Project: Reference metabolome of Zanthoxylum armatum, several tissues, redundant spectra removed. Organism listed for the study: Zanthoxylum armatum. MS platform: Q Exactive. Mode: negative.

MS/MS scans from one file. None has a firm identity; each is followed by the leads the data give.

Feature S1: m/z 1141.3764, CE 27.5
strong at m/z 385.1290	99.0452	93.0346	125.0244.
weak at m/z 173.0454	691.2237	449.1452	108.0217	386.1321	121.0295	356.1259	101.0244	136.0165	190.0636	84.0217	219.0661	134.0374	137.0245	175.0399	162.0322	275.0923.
Small ions: 125.0244 C6H5O3-, 101.0244 C4H5O3-, 99.0452 C5H7O2-, 93.0346 C6H5O-. Often a marker: 93.0346 (phenolate); isomers are possible. No formula scored well. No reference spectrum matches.

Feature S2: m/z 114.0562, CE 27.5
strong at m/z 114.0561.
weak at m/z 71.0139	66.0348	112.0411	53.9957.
C5H8NO2-; most likely C5H9NO2 as [M-H]-. No structure assigned.
Assigned peaks: m/z 114.0561 C5H8NO2- precursor; m/z 71.0139 C3H3O2-; m/z 66.0348 C4H4N-

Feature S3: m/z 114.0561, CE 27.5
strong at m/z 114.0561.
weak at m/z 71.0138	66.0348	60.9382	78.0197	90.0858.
C5H8NO2-; most likely C5H9NO2 as [M-H]-. No structure assigned.
Assigned peaks: m/z 114.0561 C5H8NO2- precursor; m/z 71.0138 C3H3O2-; m/z 66.0348 C4H4N-

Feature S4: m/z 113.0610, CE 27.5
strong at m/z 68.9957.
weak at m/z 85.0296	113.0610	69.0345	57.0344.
C6H9O2-; most likely C6H10O2 as [M-H]-. No structure assigned. Much of the strong signal is not assigned to this ion.

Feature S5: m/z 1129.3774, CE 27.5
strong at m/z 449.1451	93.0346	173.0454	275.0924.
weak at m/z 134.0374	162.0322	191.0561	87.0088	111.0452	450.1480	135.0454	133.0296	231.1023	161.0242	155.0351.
Small ions: 111.0452 C6H7O2-, 93.0346 C6H5O-, 87.0088 C3H3O3-. Often a marker: 93.0346 (phenolate); isomers are possible. No formula scored well. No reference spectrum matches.

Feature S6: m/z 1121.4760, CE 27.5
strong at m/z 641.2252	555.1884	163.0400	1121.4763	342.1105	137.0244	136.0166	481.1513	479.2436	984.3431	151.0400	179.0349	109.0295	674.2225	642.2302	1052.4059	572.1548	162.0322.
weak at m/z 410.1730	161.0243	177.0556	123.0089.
Small ions: 151.0400 C8H7O3-, 109.0295 C6H5O2-. No formula scored well. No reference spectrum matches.

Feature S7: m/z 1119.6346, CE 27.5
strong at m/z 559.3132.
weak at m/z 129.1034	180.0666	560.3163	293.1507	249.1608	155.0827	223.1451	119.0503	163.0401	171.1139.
Possibly a dimer of the ion at 559.3132. Small ions: 155.0827 C7H11N2O2-, 129.1034 C6H13N2O-. No formula scored well. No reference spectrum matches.

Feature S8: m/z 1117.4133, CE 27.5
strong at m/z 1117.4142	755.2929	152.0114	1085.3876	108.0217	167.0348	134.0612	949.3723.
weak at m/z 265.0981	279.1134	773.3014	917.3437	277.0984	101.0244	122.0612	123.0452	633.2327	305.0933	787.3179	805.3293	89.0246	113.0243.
Losses from the precursor: CH4O to 1085.3876. Small ions: 123.0452 C7H7O2-, 122.0612 C7H8NO-, 113.0243 C5H5O3-, 101.0244 C4H5O3-, 89.0246 C3H5O3-. No formula scored well. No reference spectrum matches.

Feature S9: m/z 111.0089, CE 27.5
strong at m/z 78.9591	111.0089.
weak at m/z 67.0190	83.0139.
C5H3O3-; most likely C5H4O3 as [M-H]-. No structure assigned. Much of the strong signal is not assigned to this ion.

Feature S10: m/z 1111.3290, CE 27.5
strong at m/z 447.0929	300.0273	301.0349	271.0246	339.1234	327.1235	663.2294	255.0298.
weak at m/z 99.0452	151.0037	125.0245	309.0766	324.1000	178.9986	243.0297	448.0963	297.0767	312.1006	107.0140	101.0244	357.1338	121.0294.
Small ions: 125.0245 C6H5O3-, 99.0452 C5H7O2-. No formula scored well. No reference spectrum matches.

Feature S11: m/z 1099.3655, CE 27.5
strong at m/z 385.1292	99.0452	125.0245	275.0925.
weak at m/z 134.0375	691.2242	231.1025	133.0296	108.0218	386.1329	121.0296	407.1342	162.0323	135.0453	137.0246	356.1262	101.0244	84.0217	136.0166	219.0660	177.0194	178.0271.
Small ions: 125.0245 C6H5O3-, 101.0244 C4H5O3-, 99.0452 C5H7O2-. No formula scored well. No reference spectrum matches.

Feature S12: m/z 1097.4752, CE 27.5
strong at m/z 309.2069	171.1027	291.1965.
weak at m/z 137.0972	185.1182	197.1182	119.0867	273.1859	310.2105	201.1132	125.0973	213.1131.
Small ions: 137.0972 C9H13O-, 119.0867 C9H11-. No formula scored well. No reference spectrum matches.

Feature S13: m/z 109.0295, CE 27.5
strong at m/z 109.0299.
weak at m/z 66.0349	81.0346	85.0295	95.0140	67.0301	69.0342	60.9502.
C6H5O2-; most likely C6H6O2 as [M-H]-. No structure assigned.

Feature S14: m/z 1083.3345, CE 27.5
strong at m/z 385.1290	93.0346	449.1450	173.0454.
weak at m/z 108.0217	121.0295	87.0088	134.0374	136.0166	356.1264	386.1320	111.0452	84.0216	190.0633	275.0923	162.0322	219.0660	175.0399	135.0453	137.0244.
Small ions: 93.0346 C6H5O-, 87.0088 C3H3O3-. Often a marker: 93.0346 (phenolate); isomers are possible. No formula scored well. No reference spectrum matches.

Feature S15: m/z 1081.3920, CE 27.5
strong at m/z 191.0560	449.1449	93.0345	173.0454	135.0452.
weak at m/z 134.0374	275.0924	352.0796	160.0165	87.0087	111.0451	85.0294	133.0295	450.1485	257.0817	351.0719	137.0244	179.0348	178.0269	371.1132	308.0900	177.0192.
Small ions: 111.0451 C6H7O2-, 93.0345 C6H5O-, 87.0087 C3H3O3-, 85.0294 C4H5O2-. Often a marker: 93.0345 (phenolate); isomers are possible. No formula scored well. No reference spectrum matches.

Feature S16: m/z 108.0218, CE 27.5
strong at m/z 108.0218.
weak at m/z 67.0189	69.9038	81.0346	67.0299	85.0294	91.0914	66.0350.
Small ions: 67.0189 C4H3O-. No formula scored well. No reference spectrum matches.

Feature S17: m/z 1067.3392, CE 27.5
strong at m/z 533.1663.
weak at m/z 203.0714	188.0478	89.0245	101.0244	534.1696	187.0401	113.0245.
Possibly a dimer of the ion at 533.1663. Small ions: 101.0244 C4H5O3-, 89.0245 C3H5O3-. No formula scored well. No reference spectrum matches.

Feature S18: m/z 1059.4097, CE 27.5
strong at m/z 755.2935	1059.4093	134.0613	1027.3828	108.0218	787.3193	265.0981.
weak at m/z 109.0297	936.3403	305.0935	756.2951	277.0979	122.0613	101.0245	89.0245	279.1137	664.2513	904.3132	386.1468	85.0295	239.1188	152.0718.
Losses from the precursor: CH4O to 1027.3828. Small ions: 152.0718 C8H10NO2-, 122.0613 C7H8NO-, 109.0297 C6H5O2-, 101.0245 C4H5O3-, 89.0245 C3H5O3-, 85.0295 C4H5O2-. No formula scored well. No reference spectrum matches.

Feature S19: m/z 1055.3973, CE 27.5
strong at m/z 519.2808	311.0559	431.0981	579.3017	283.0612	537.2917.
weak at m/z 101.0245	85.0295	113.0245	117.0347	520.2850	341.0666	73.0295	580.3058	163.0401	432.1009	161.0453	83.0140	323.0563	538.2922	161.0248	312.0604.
Small ions: 113.0245 C5H5O3-, 101.0245 C4H5O3-, 85.0295 C4H5O2-, 73.0295 C3H5O2-. No formula scored well. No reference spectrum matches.

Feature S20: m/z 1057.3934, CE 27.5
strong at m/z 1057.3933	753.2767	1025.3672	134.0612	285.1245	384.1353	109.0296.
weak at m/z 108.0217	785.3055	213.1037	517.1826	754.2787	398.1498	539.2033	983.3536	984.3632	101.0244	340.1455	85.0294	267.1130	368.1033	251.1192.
Best ion formula, uncertain: C40H69N2O30-.
Assigned peaks: m/z 1057.3933 C40H69N2O30- precursor; m/z 1025.3672 C39H65N2O29-; m/z 785.3055 C28H53N2O23-; m/z 285.1245 C16H17N2O3-; m/z 251.1192 C16H15N2O-; m/z 213.1037 C13H13N2O-; m/z 134.0612 C8H8NO-; m/z 109.0296 C6H5O2-; m/z 108.0217 C6H4O2-•; m/z 101.0244 C4H5O3-; m/z 85.0294 C4H5O2-

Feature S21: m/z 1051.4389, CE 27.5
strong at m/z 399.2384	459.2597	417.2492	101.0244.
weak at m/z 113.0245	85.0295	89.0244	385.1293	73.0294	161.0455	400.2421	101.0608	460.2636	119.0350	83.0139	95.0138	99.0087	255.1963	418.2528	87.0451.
Small ions: 113.0245 C5H5O3-, 101.0608 C5H9O2-, 101.0244 C4H5O3-, 89.0244 C3H5O3-, 85.0295 C4H5O2-, 73.0294 C3H5O2-. Often a marker: 113.0245 (hexuronic acid or hexose fragment); isomers are possible. No formula scored well. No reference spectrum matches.

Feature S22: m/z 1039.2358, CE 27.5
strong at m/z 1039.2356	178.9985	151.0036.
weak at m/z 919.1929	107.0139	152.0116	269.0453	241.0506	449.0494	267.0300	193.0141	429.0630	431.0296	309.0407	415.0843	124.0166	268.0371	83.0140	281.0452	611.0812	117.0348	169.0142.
Best ion formula, uncertain: C48H47O26-.
Assigned peaks: m/z 1039.2356 C48H47O26- precursor; m/z 611.0812 C14H27O26-; m/z 429.0630 C24H13O8-; m/z 415.0843 C24H15O7-; m/z 309.0407 C17H9O6-; m/z 269.0453 C15H9O5-; m/z 241.0506 C14H9O4-; m/z 193.0141 C9H5O5-; m/z 169.0142 C7H5O5-; m/z 152.0116 C7H4O4-•; m/z 124.0166 C6H4O3-•; m/z 117.0348 C8H5O-; m/z 83.0140 C4H3O2-
